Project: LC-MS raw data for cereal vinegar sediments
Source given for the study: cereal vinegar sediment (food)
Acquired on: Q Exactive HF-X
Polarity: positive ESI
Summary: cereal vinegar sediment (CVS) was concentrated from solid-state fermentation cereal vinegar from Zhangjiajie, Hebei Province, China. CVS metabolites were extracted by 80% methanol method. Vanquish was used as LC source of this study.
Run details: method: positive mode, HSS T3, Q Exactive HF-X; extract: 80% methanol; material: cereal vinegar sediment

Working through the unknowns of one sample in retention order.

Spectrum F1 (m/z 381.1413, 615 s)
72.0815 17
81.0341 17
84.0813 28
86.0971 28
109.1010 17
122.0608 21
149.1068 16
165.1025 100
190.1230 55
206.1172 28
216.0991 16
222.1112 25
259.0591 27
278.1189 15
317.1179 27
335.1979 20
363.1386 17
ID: Best ion formula, uncertain: C19H22N2NaO5+. Another ion of the same compound would help confirm this. Estimated probability 0.51.
Annotated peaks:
- 278.1189 C18H16NO2+
- 259.0591 C12H12NaO5+
- 222.1112 C10H17NNaO3+
- 190.1230 C12H16NO+
- 165.1025 C9H13N2O+
- 122.0608 C7H8NO+
- 109.1010 C8H13+
- 86.0971 C5H12N+
- 84.0813 C5H10N+
- 81.0341 C5H5O+
- 72.0815 C4H10N+

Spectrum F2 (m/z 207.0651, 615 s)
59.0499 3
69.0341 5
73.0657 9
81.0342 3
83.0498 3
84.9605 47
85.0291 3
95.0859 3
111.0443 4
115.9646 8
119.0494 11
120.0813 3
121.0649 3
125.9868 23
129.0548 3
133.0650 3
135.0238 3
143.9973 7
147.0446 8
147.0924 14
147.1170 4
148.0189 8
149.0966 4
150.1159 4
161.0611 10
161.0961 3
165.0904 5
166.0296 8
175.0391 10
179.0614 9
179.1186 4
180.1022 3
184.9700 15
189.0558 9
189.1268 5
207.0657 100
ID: Best ion formula, uncertain: C11H11O4+.

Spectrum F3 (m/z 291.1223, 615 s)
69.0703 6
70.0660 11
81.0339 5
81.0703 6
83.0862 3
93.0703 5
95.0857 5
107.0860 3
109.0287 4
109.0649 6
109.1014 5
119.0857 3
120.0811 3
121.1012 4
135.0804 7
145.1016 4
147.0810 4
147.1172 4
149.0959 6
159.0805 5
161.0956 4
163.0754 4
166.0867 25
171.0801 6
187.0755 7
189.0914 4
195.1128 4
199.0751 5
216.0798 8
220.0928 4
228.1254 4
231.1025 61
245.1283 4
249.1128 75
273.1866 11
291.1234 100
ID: Losses from the precursor: C2H2O to 249.1128, C2H4O2 to 231.1025. Low-mass fragments fit 147.1172 C11H15+, 121.1012 C9H13+, 109.1014 C8H13+, 109.0649 C7H9O+, 95.0857 C7H11+, 93.0703 C7H9+, 81.0703 C6H9+, 81.0339 C5H5O+, 70.0660 C4H8N+, 69.0703 C5H9+. No formula scored well. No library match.

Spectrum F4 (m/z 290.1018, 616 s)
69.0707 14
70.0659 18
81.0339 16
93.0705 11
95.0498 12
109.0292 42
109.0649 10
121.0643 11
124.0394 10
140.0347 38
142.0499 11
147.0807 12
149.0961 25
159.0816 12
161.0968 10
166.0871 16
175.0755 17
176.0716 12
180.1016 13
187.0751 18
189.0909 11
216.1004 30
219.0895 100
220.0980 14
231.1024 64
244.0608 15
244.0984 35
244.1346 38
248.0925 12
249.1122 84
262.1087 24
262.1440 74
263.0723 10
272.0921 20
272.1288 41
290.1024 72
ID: Ion C15H16NO5+, likely [M+H]+ of C15H15NO5; structure open. Estimated probability 0.81.
Annotated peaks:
- 290.1024 C15H16NO5+ (precursor)
- 272.0921 C15H14NO4+ (loss of H2O)
- 262.1087 C14H16NO4+ (loss of CO)
- 248.0925 C13H14NO4+ (loss of C2H2O)
- 244.0984 C14H14NO3+ (loss of CH2O2)
- 244.0608 C13H10NO4+ (loss of C2H6O)
- 231.1024 C14H15O3+ (loss of CHNO2)
- 220.0980 C12H14NO3+ (loss of C3H2O2)
- 219.0895 C12H13NO3+•
- 189.0909 C12H13O2+
- 176.0716 C10H10NO2+
- 175.0755 C11H11O2+
- 166.0871 C9H12NO2+
- 161.0968 C11H13O+
- 159.0816 C11H11O+
- 149.0961 C10H13O+
- 147.0807 C10H11O+
- 142.0499 C6H8NO3+
- 140.0347 C6H6NO3+
- 124.0394 C6H6NO2+
- 109.0649 C7H9O+
- 109.0292 C6H5O2+
- 95.0498 C6H7O+
- 93.0705 C7H9+
- 81.0339 C5H5O+
- 70.0659 C4H8N+
- 69.0707 C5H9+

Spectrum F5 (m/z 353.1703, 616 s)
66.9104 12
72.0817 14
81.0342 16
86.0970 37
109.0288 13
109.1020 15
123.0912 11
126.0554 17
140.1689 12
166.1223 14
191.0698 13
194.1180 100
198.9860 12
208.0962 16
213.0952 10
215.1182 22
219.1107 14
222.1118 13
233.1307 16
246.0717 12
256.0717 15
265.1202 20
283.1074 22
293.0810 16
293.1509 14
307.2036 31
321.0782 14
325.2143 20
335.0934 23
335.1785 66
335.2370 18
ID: Losses from the precursor: C2H4O2 to 293.1509. Low-mass fragments fit 126.0554 C6H8NO2+, 109.1020 C8H13+, 109.0288 C6H5O2+, 86.0970 C5H12N+, 81.0342 C5H5O+. No formula scored well. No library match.

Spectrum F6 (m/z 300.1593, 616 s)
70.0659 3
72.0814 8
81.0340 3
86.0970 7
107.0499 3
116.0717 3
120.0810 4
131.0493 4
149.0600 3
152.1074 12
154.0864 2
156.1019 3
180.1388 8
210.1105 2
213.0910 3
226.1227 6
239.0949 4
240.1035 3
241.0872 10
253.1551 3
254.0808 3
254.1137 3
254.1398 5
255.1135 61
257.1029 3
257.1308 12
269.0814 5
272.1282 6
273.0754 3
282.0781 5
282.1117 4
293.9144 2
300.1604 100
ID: Losses from the precursor: C3H9N to 241.0872. Low-mass fragments fit 152.1074 C9H14NO+, 120.0810 C8H10N+, 86.0970 C5H12N+, 81.0340 C5H5O+, 72.0814 C4H10N+. No formula scored well. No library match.

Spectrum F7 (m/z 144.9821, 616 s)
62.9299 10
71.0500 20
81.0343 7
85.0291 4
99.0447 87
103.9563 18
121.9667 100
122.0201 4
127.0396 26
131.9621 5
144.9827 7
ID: No formula scored well. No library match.

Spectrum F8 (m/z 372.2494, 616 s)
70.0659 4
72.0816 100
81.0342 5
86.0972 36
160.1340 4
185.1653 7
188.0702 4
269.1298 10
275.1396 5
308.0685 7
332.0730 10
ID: Best ion formula, uncertain: C18H34N3O5+. Estimated probability 0.56.
Annotated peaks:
- 185.1653 C10H21N2O+
- 160.1340 C8H18NO2+
- 86.0972 C5H12N+
- 81.0342 C5H5O+
- 72.0816 C4H10N+
- 70.0659 C4H8N+

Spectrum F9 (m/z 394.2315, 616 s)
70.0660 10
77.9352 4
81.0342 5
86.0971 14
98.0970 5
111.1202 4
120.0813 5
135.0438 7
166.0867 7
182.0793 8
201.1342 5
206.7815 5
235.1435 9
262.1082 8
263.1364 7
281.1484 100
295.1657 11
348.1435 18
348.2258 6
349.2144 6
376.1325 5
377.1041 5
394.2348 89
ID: Low-mass fragments fit 120.0813 C8H10N+, 86.0971 C5H12N+, 81.0342 C5H5O+, 70.0660 C4H8N+. No formula scored well. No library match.

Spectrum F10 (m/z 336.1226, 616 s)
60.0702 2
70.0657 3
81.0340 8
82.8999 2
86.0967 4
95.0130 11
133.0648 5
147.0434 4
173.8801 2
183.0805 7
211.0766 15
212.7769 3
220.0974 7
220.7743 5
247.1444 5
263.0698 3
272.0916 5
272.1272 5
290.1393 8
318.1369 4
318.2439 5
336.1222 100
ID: Low-mass fragments fit 95.0130 C5H3O2+, 86.0967 C5H12N+, 81.0340 C5H5O+, 70.0657 C4H8N+. No formula scored well. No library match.

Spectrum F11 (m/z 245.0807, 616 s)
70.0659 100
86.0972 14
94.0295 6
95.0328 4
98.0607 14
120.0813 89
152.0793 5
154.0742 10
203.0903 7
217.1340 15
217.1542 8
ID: Low-mass fragments fit 98.0607 C5H8NO+, 94.0295 C5H4NO+, 86.0972 C5H12N+, 70.0659 C4H8N+. No formula scored well. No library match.

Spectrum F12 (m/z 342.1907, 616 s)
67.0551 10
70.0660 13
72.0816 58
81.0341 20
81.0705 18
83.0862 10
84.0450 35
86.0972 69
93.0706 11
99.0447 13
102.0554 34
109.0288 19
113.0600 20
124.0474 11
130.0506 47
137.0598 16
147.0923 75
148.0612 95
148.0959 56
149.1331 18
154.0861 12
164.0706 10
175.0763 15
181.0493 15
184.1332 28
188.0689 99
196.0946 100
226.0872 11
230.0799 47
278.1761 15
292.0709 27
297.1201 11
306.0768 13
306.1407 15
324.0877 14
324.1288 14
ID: Ion C17H28NO6+, likely [M+H]+ of C17H27NO6; structure open. Estimated probability 0.85.
Annotated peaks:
- 278.1761 C16H24NO3+ (loss of CH2O2 + H2O)
- 230.0799 C10H14O6+•
- 226.0872 C14H12NO2+
- 184.1332 C10H18NO2+
- 175.0763 C11H11O2+
- 164.0706 C9H10NO2+
- 154.0861 C8H12NO2+
- 149.1331 C11H17+
- 148.0612 C5H10NO4+
- 137.0598 C8H9O2+
- 130.0506 C5H8NO3+
- 113.0600 C6H9O2+
- 109.0288 C6H5O2+
- 102.0554 C4H8NO2+
- 99.0447 C5H7O2+
- 93.0706 C7H9+
- 86.0972 C5H12N+
- 84.0450 C4H6NO+
- 83.0862 C6H11+
- 81.0705 C6H9+
- 81.0341 C5H5O+
- 72.0816 C4H10N+
- 70.0660 C4H8N+
- 67.0551 C5H7+

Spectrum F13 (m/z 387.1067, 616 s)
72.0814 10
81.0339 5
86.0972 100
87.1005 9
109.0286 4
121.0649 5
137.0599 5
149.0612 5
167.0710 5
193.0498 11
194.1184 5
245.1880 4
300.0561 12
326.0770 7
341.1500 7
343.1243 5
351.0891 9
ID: Low-mass fragments fit 86.0972 C5H12N+, 81.0339 C5H5O+, 72.0814 C4H10N+. No formula scored well. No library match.

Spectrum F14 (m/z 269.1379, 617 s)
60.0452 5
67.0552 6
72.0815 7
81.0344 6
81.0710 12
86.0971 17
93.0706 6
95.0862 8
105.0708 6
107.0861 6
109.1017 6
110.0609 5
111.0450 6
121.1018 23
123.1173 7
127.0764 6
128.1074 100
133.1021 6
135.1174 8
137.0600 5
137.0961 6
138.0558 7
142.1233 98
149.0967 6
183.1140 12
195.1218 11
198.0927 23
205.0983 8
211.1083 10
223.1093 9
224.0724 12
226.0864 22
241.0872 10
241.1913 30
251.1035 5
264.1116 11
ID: Low-mass fragments fit 149.0967 C10H13O+, 135.1174 C10H15+, 133.1021 C10H13+, 128.1074 C7H14NO+, 127.0764 C7H11O2+, 123.1173 C9H15+, 121.1018 C9H13+, 111.0450 C6H7O2+, 110.0609 C6H8NO+, 109.1017 C8H13+, 107.0861 C8H11+, 105.0708 C8H9+, 95.0862 C7H11+, 93.0706 C7H9+, 86.0971 C5H12N+, 81.0344 C5H5O+, 72.0815 C4H10N+, 60.0452 C2H6NO+. No formula scored well. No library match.

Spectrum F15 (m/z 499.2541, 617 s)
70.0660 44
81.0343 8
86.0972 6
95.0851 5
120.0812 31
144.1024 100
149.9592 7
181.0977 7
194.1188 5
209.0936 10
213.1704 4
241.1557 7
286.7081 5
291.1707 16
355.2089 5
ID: Ion C26H35N4O6+, likely [M+H]+ of C26H34N4O6; structure open. Estimated probability 0.79.
Ranked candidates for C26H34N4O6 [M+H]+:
- CCOC(=O)C1CCCN1C(=O)C(Cc1ccccc1)NC(=O)C1CCCN1C(=O)C1CCC(=O)N1 (in silico): 0.13
- something else: 0.87
Annotated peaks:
- 291.1707 C16H23N2O3+
- 241.1557 C12H21N2O3+
- 209.0936 C10H13N2O3+
- 194.1188 C11H16NO2+
- 181.0977 C9H13N2O2+
- 144.1024 C7H14NO2+
- 120.0812 C8H10N+
- 95.0851 C7H11+
- 86.0972 C5H12N+
- 81.0343 C5H5O+
- 70.0660 C4H8N+
